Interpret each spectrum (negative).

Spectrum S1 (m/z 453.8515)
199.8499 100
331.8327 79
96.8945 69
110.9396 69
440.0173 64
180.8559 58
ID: Likely inorganic or metal-containing ion. Confidence 0.65. RT = 47 s Collision energy 25.

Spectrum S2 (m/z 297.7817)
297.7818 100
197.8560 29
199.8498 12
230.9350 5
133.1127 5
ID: Likely inorganic or metal-containing ion. Confidence 0.65. RT = 48 s Collision energy 25.

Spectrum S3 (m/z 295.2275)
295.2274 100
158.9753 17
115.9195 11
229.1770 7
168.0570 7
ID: Likely inorganic or metal-containing ion. A better scan would help confirm this. Confidence 0.78. RT = 48 s Collision energy 25.

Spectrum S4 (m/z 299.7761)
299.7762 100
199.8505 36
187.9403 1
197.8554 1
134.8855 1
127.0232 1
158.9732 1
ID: Likely inorganic or metal-containing ion. A better scan would help confirm this. Confidence 0.78. RT = 48 s Collision energy 25.

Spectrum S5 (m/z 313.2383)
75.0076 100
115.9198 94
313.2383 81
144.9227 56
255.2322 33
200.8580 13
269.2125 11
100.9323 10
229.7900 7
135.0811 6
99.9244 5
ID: Main product ions: 269.2125 C16H29O3-, 255.2322 C16H31O2-, 135.0811 C9H11O-. C18H33O4-; most likely C18H34O4 as [M-H]-. No structure assigned. The spectrum may be mixed. RT = 49 s Collision energy 25.

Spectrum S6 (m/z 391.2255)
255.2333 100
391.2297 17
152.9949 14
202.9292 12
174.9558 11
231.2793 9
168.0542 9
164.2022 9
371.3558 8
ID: Ion formula probably C19H36O6P-. Confidence 0.60. RT = 51 s Collision energy 25.
Chance of each structure for C19H37O6P [M-H]-: CPA(16:0/0:0), CCCCCCCCCCCCCCCC(=O)OCC1COP(=O)(O)O1 (0.28) | none of these (0.72)

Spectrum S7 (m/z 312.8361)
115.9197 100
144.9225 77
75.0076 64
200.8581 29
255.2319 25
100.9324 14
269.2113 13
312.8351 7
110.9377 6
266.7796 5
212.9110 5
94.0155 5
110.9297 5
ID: Likely inorganic or metal-containing ion. Confidence 0.80. The spectrum may be mixed. RT = 52 s Collision energy 25.

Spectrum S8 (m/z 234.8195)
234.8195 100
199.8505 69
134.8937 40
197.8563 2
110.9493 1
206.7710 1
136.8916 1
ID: Likely inorganic or metal-containing ion. A better scan would help confirm this. Confidence 0.78. RT = 53 s Collision energy 25.

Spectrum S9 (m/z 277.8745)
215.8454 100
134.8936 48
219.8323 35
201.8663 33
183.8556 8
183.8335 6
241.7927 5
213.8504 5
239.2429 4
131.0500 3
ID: Likely inorganic or metal-containing ion. Confidence 0.80. RT = 53 s Collision energy 25.

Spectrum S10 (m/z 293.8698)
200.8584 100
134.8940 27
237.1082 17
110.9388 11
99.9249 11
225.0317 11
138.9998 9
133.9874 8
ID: Likely inorganic or metal-containing ion. Confidence 0.80. RT = 54 s Collision energy 25.

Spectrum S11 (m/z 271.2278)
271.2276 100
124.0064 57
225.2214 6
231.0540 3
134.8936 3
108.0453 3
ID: Precursor loses CH2O2 to 225.2214. Ion formula probably C16H31O3-. RT = 54 s Collision energy 25.

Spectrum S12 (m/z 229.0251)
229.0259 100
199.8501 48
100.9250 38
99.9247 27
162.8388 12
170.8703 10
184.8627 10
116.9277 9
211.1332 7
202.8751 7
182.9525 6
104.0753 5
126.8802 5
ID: Likely inorganic or metal-containing ion. Confidence 0.65. The spectrum may be mixed. RT = 54 s Collision energy 25.

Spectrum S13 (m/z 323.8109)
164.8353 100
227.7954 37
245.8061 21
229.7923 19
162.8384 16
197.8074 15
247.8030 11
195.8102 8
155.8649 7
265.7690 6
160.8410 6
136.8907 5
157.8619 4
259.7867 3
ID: Likely inorganic or metal-containing ion. Confidence 0.80. RT = 56 s Collision energy 25.

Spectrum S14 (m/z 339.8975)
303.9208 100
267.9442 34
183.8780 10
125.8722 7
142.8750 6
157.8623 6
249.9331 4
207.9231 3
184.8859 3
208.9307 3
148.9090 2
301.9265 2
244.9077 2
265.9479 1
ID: Likely inorganic or metal-containing ion. Confidence 0.80. RT = 56 s Collision energy 25.

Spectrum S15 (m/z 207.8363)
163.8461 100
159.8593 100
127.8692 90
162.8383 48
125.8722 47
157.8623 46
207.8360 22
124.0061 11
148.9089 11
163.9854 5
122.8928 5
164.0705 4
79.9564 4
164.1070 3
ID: Likely inorganic or metal-containing ion. Confidence 0.80. RT = 56 s Collision energy 25.

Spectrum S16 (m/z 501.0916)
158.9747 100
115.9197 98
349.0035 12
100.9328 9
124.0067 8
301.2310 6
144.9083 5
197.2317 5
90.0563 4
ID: Likely inorganic or metal-containing ion. Confidence 0.65. RT = 57 s Collision energy 25.

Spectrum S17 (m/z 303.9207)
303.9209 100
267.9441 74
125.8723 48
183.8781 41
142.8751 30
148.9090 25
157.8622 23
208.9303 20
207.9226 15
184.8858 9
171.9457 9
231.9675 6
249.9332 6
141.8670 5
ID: Likely inorganic or metal-containing ion. Confidence 0.80. RT = 57 s Collision energy 25.

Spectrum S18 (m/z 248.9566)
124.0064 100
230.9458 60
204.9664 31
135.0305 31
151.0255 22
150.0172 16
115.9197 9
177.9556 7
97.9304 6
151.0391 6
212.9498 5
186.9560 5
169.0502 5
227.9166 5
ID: Precursor loses H2O to 230.9458, CO2 to 204.9664. Formula: undetermined. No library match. The spectrum may be mixed. RT = 57 s Collision energy 25.

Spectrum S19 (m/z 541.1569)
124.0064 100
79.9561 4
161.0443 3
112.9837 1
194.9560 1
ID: Formula: undetermined. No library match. RT = 59 s Collision energy 25.

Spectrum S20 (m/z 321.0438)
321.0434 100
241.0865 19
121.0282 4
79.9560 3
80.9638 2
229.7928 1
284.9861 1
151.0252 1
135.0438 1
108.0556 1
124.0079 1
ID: Precursor loses SO3 to 241.0865. Ranked ion formulas (unconfirmed): C15H13O6S-, score 0.22. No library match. RT = 60 s Collision energy 25.

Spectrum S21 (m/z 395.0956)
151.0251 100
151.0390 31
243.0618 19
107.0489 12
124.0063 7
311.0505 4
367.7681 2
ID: Formula: undetermined. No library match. RT = 60 s Collision energy 25.

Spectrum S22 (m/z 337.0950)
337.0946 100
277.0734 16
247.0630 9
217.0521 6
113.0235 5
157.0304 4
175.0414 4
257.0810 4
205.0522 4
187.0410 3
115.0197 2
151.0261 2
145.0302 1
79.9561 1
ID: Precursor loses C2H4O2 to 277.0734, C5H8O4 to 205.0522, C6H10O5 to 175.0414, C6H12O6 to 157.0304. Formula: undetermined. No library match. RT = 60 s Collision energy 25.

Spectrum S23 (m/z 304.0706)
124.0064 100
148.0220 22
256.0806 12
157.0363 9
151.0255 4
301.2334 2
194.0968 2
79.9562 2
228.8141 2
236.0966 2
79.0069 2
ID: Precursor loses C6H12O6 to 124.0064. Ranked ion formulas (unconfirmed): C10H15N3O6P-, score 0.41. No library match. RT = 61 s Collision energy 25.

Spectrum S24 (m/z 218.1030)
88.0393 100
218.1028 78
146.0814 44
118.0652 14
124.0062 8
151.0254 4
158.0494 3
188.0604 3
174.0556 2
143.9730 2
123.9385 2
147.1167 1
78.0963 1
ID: Ion formula probably C9H16NO5-. A better scan would help confirm this. RT = 62 s Collision energy 25.

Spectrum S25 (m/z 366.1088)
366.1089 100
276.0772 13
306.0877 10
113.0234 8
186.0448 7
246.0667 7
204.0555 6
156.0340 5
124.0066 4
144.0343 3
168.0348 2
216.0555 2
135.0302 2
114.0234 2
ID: Precursor loses C2H4O2 to 306.0877, C6H10O5 to 204.0555, C6H12O6 to 186.0448. Formula: undetermined. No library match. RT = 62 s Collision energy 25.

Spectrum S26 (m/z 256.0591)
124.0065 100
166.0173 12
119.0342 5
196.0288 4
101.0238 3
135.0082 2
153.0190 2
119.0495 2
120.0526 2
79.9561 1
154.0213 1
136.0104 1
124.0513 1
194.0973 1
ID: Ion formula probably C8H15ClNO6-. Much of the strong signal is not assigned to this ion. The spectrum may be mixed. RT = 62 s Collision energy 25.

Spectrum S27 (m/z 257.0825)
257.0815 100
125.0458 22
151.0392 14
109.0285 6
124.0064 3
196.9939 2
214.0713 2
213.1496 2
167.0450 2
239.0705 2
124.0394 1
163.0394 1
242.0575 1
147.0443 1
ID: C15H13O4-; most likely C15H14O4 as [M-H]-. No structure assigned. RT = 63 s Collision energy 25.

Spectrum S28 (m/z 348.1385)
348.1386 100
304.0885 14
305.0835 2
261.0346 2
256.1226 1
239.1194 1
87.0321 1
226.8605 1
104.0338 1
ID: Ranked ion formulas (unconfirmed): C17H22N3O3S-, score 0.38. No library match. RT = 64 s Collision energy 25.

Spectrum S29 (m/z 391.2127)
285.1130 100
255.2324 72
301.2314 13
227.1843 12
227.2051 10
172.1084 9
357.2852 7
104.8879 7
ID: Ion formula probably C22H31O6-. A better scan would help confirm this. RT = 66 s Collision energy 25.

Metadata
Organism or sample type: Mus musculus
Instrument: Thermo Q Exactive Plus Orbitrap
Sample: treatment: 24 h fasting then N-acetylcysteine; material: liver; genotype: wild type; method: negative mode, reversed phase C18; time: 3 h NAC; chromatography: Reversed phase; ACQUITY UPLC CSH C18 (100 x 2.1mm,1.7um)
Dataset: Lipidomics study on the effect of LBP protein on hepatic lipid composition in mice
